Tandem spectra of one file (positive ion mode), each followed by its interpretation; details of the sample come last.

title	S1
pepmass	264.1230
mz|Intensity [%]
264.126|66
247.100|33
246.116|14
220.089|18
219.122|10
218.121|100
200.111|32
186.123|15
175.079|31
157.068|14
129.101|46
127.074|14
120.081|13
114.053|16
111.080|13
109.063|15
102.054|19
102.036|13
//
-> Low-mass fragments fit 102.054 C4H8NO2+. Retention time: 248 s.

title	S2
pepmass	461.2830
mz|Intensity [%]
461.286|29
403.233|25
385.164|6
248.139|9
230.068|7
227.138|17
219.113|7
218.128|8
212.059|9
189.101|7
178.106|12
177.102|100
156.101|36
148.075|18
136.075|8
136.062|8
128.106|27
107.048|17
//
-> Ranked ion formulas (unconfirmed): C22H41N2O8+, score 0.34. Retention time: 247 s.

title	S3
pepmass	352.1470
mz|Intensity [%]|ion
352.150|47|C16H22N3O6+ precursor
291.135|27|C15H19N2O4+ (CH3NO2 lost)
263.138|19|C14H19N2O3+ (C2H3NO3 lost)
245.128|23|C14H17N2O2+
218.095|20|
201.124|27|C9H17N2O3+
201.066|33|C11H9N2O2+
175.088|22|
173.108|65|C11H13N2+
173.070|48|C10H9N2O+
169.133|21|C9H17N2O+
159.091|61|C10H11N2+
147.091|100|C9H11N2+
133.106|19|
132.101|31|C6H14NO2+
129.103|44|C6H13N2O+
128.106|34|C7H14NO+
120.080|27|C8H10N+
//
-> Tentatively Cc1cc2nc(C(N)=O)c(=O)n(CC(O)C(O)C(O)CO)c2cc1C (C16H21N3O6, [M+H]+). Confidence 0.57. Retention time: 246 s.
Possible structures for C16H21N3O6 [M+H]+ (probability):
Cc1cc2nc(C(N)=O)c(=O)n(CC(O)C(O)C(O)CO)c2cc1C 57%
Cc1ccc2nc(C(N)=O)c(=O)n(CC(O)C(O)C(O)CO)c2c1C 8%
other 35%

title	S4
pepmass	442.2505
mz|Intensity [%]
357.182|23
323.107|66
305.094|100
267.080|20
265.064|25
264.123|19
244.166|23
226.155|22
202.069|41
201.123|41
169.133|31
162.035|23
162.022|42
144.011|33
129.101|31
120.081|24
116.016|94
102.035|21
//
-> Ranked ion formulas (unconfirmed): C25H36N3O2S+, score 0.10. Retention time: 247 s.

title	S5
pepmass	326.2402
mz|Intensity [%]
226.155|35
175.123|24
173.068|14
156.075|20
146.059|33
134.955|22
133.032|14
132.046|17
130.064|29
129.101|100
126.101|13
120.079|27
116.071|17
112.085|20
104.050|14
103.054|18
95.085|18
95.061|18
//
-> Low-mass fragments fit 116.071 C5H10NO2+, 95.061 C5H7N2+. Ranked ion formulas (unconfirmed): C17H32N3O3+, score 0.09. Retention time: 253 s.

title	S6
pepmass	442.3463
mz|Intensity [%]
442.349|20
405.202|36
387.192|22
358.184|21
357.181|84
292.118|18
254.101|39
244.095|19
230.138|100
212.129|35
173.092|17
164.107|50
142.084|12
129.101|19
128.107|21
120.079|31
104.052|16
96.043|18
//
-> Not annotated. Retention time: 254 s.

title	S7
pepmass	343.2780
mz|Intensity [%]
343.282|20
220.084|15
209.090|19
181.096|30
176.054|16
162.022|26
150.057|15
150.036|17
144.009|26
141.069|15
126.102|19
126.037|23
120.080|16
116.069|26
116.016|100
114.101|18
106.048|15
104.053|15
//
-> Low-mass fragments fit 116.069 C5H10NO2+, 106.048 C3H8NO3+. Retention time: 256 s.

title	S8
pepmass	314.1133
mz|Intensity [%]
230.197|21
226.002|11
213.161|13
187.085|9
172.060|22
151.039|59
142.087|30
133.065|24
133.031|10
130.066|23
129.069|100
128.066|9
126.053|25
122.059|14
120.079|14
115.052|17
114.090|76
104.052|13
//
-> Ranked ion formulas (unconfirmed): C14H21NO5P+, score 0.42. Retention time: 254 s.

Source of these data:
Species: Photorhabdus or Xenorhabdus
MS platform: impact
Preparation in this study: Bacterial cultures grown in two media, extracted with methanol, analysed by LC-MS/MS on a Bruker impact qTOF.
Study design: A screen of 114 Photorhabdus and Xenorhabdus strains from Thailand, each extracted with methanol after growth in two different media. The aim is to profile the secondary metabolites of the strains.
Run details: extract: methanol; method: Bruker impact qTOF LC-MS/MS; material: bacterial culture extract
Data set: PhotoXeno Thai screen
Tags: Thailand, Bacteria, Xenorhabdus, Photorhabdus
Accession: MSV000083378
